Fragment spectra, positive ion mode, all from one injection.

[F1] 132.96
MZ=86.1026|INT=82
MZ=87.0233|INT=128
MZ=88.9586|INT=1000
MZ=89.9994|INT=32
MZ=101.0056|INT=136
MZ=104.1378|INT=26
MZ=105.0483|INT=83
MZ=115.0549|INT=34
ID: Likely inorganic or metal-containing ion. This scan alone may not settle the call. Confidence 0.78. Observed at 488 s.

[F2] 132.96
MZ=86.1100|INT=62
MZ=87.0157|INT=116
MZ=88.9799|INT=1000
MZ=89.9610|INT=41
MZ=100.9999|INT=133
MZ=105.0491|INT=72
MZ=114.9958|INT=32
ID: Likely inorganic or metal-containing ion. This scan alone may not settle the call. Confidence 0.78. Observed at 491 s.

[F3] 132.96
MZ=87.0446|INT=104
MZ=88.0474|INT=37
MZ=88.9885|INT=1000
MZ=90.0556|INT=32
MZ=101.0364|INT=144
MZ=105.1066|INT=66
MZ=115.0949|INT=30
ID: Likely inorganic or metal-containing ion. This scan alone may not settle the call. Confidence 0.78. Observed at 492 s.

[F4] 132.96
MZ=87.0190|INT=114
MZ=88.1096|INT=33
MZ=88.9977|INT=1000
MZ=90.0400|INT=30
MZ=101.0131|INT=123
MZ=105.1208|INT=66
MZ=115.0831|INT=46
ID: Likely inorganic or metal-containing ion. This scan alone may not settle the call. Confidence 0.78. Observed at 489 s.

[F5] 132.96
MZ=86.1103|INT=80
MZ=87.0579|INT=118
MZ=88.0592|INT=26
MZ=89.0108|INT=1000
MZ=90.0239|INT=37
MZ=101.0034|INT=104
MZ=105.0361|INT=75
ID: Likely inorganic or metal-containing ion. This scan alone may not settle the call. Confidence 0.78. Observed at 493 s.

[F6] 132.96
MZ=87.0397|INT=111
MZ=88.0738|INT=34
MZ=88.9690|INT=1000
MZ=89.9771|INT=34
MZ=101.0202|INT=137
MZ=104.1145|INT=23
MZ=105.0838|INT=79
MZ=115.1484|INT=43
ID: Likely inorganic or metal-containing ion. This scan alone may not settle the call. Confidence 0.78. Observed at 486 s.

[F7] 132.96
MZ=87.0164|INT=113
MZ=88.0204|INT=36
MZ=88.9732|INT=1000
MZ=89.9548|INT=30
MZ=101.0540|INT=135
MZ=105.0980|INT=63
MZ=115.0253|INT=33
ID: Likely inorganic or metal-containing ion. This scan alone may not settle the call. Confidence 0.78. Observed at 490 s.

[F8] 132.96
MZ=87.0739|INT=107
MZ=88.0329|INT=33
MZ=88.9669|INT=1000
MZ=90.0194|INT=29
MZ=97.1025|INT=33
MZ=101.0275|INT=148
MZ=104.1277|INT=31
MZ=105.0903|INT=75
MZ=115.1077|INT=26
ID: Likely inorganic or metal-containing ion. This scan alone may not settle the call. Confidence 0.78. Observed at 487 s.

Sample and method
MS platform: LTQ Orbitrap Velos (Thermo Scientific)
Run type: pooled QC
Project: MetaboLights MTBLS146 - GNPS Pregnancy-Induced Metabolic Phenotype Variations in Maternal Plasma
Tags: Homo sapiens
MassIVE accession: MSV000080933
